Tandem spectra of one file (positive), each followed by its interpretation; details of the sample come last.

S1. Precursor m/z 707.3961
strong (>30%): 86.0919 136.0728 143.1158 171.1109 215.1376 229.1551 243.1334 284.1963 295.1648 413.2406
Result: Tentatively CC(C)CC(N)C(=O)NC(C(=O)NC(CCC(=O)O)C(=O)NC(C)C(=O)NC(CC(C)C)C(=O)NC(Cc1ccc(O)cc1)C(=O)O)C(C)C or a related isomer (C34H54N6O10, [M+H]+). Confidence 0.50. Elutes at 4.4 min.
Peak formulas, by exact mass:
m/z 284.1963 C14H26N3O3+
m/z 229.1551 C11H21N2O3+

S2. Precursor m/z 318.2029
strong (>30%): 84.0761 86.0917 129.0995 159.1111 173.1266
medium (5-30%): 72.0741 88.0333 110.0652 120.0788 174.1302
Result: The ion is C14H28N3O5+. A better scan would help confirm this. Elutes at 3.1 min.

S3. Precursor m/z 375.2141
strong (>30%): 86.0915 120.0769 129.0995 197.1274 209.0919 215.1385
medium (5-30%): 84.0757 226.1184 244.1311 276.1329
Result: Ion formula probably C20H32NaO5+. This spectrum alone may not be enough to confirm it. Much of the strong signal is not assigned to this ion. Elutes at 3.6 min.

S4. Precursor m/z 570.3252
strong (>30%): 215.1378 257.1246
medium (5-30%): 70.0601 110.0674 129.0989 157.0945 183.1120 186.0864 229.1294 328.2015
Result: Ion formula probably C25H44N7O8+. A better scan would help confirm this. Confidence 0.73. Elutes at 3.1 min.
Peak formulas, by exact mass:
m/z 328.2015 C19H26N3O2+
m/z 257.1246 C10H17N4O4+
m/z 229.1294 C9H17N4O3+
m/z 186.0864 C7H12N3O3+
m/z 183.1120 C9H15N2O2+

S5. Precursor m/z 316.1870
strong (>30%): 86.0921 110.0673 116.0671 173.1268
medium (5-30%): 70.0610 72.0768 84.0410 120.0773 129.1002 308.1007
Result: Ion formula probably C14H26N3O5+. A better scan would help confirm this. Elutes at 3.0 min.

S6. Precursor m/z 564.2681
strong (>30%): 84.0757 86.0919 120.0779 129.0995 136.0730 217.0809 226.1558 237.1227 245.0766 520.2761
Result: Losses from the precursor: CO2 to 520.2761. Elutes at 3.8 min.

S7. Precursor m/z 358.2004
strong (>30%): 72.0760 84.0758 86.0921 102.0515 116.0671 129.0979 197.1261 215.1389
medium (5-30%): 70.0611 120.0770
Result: Ion formula probably C16H28N3O6+. This spectrum alone may not be enough to confirm it. Elutes at 3.0 min.

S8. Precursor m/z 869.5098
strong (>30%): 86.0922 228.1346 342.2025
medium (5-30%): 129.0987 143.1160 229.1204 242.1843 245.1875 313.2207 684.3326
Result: Unknown. Elutes at 5.3 min.

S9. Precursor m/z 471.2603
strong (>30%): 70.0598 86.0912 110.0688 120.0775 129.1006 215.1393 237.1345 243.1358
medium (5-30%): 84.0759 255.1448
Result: Unknown. Elutes at 3.9 min.

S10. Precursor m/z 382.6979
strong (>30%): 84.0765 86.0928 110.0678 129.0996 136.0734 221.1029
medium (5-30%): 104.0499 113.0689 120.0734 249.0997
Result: By mass alone: 104.0499 C7H6N+. Elutes at 3.0 min.

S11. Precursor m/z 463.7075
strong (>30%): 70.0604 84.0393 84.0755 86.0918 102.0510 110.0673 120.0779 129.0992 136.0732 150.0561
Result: Unassigned. Elutes at 3.0 min.

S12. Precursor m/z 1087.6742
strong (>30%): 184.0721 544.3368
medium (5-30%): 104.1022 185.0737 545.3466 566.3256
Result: Ion formula probably C56H101N2O14P2+. This ion alone may not settle the call. Confidence 0.66. Elutes at 7.4 min.
Peak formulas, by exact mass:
m/z 184.0721 C5H15NO4P+

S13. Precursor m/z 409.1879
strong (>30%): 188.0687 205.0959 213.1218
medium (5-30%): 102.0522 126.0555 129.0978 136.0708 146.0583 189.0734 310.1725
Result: Ion C22H25N4O4+, likely [M+H]+ of C22H24N4O4; structure open. Confidence 0.80. Elutes at 1.6 min.
Peak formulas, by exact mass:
m/z 213.1218 C10H17N2O3+
m/z 205.0959 C11H13N2O2+
m/z 126.0555 C6H8NO2+

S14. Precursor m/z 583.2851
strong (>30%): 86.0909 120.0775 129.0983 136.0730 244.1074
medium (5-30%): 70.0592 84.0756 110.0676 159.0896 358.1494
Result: Ion C27H40N6NaO7+, likely [M+Na]+ of C27H40N6O7; structure open. Likely class: Polypeptides. This ion alone may not settle the call. Confidence 0.82. Elutes at 4.2 min.
Peak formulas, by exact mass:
m/z 159.0896 C8H12N2Na+
m/z 110.0676 C3H9N3Na+

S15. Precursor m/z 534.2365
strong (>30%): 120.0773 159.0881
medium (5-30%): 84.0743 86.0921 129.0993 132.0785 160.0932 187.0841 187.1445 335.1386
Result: Ion C28H32N5O6+, likely [M+H]+ of C28H31N5O6; structure open. Confidence 0.88. Elutes at 4.8 min.
Chance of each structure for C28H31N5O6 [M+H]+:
17% CC(NC(=O)C1CCC(=O)N1)C(=O)NC(Cc1c[nH]c2ccccc12)C(=O)NC(Cc1ccccc1)C(=O)O (in silico)
83% something else
Peak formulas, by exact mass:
m/z 335.1386 C20H19N2O3+
m/z 187.1445 C9H19N2O2+
m/z 159.0881 C5H11N4O2+

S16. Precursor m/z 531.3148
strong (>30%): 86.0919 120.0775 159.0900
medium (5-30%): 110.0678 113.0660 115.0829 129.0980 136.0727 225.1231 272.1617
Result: Ion formula probably C28H43N4O6+. This ion alone may not settle the call. Elutes at 4.2 min.

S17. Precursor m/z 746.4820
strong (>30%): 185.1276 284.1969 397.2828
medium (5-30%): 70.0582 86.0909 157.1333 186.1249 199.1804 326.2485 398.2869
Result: Ion formula probably C38H64N7O8+. Confidence 0.80. Elutes at 5.3 min.
Chance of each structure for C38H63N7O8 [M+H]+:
22% CCC(C)C(NC(=O)C(CC(C)C)NC(=O)C(NC(=O)C(CC(C)C)NC(=O)C(C)N)C(C)C)C(=O)NC(C)C(=O)NC(Cc1ccccc1)C(=O)O
78% something else
Peak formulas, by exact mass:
m/z 284.1969 C14H26N3O3+
m/z 199.1804 C11H23N2O+
m/z 185.1276 C9H17N2O2+
m/z 157.1333 C8H17N2O+

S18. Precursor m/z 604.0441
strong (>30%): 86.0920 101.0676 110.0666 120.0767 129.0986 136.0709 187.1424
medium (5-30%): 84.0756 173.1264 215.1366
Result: No annotation. Elutes at 3.9 min.

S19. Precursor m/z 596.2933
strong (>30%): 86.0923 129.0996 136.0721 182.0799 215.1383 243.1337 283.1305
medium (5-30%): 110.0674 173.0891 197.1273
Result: No confident match or formula. Elutes at 3.3 min.

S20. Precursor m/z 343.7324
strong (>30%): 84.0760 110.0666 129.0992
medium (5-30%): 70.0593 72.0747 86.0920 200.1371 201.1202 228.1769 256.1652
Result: Unassigned. Elutes at 2.8 min.

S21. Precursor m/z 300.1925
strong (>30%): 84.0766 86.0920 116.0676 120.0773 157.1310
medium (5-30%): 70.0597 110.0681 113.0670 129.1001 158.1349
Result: Ion C14H26N3O4+, likely [M+H]+ of C14H25N3O4; structure open. Much of the strong signal is not assigned to this ion. Elutes at 3.0 min.

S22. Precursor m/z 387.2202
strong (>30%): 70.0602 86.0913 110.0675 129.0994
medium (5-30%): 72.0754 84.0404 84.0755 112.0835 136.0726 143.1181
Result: By mass alone: 143.1181 C7H15N2O+. Elutes at 3.2 min.

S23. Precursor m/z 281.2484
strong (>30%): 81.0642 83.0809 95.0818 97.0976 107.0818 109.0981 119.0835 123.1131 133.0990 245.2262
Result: The ion is C18H33O2+. A better scan would help confirm this. Much of the strong signal is not assigned to this ion. Elutes at 9.6 min.

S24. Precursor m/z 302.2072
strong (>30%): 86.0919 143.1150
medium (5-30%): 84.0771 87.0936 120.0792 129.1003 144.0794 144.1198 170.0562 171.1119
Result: Ion formula probably C14H28N3O4+. This spectrum alone may not be enough to confirm it. Much of the strong signal is not assigned to this ion. Elutes at 3.7 min.

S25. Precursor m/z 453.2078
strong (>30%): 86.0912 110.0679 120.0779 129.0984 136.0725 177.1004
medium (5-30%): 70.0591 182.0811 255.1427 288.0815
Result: No confident match or formula. Elutes at 3.0 min.

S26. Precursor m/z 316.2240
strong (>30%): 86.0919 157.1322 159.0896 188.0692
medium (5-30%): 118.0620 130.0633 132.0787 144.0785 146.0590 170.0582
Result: Ion C15H30N3O4+, likely [M+H]+ of C15H29N3O4; structure open. Confidence 0.94. Elutes at 3.7 min.
Chance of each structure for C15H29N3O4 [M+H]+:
13% Leu-Ala-Leu, CC(C)CC(N)C(=O)NC(C)C(=O)NC(CC(C)C)C(=O)O
4% Leu-Ala-Ile, CCC(C)C(NC(=O)C(C)NC(=O)C(N)CC(C)C)C(=O)O
4% Ile-Ala-Leu, CCC(C)C(N)C(=O)NC(C)C(=O)NC(CC(C)C)C(=O)O
3% Ile-Ala-Ile, CCC(C)C(N)C(=O)NC(C)C(=O)NC(C(=O)O)C(C)CC
76% something else
Peak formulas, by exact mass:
m/z 170.0582 C11H8NO+
m/z 157.1322 C8H17N2O+
m/z 146.0590 C9H8NO+

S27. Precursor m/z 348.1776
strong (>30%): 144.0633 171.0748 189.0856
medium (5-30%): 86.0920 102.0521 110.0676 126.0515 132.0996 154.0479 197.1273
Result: Ion C14H26N3O7+, likely [M+H]+ of C14H25N3O7; structure open. Likely class: Polypeptides. A better scan would help confirm this. Confidence 0.87. Elutes at 1.6 min.
Peak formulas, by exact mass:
m/z 197.1273 C10H17N2O2+
m/z 189.0856 C7H13N2O4+
m/z 171.0748 C7H11N2O3+

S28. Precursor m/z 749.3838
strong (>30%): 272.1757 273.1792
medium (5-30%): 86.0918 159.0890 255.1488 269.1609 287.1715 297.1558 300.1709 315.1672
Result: Ranked ion formulas (unconfirmed): C33H57N4O15+ 0.09. Elutes at 4.7 min.

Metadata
Source: Homo sapiens
Acquired on: maXis
Study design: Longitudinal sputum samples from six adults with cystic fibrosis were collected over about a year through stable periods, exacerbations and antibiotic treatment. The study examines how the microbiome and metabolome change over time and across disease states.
Clinical group: cystic fibrosis
Extract: ethyl acetate and methanol
Material: sputum
Method: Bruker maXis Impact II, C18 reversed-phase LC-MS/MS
Study: Longitudinal CF Sputum Samples
Tags: Cystic Fibrosis
